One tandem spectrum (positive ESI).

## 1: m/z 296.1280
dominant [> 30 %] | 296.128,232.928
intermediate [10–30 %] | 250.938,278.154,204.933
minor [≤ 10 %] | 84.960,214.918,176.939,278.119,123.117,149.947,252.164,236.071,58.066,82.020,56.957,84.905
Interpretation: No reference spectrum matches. Formula: undetermined. By mass alone: 123.117 C9H15+, 58.066 C3H8N+. RT = 2.7 min

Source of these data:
Source given for the study: environmental samples
Acquired on: Q Exactive
Study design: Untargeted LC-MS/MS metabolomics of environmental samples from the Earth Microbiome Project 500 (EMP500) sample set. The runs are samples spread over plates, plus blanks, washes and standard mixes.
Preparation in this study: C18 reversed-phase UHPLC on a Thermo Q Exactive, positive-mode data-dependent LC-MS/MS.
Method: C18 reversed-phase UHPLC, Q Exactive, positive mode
Project: EMP 500 Metabolomics
MassIVE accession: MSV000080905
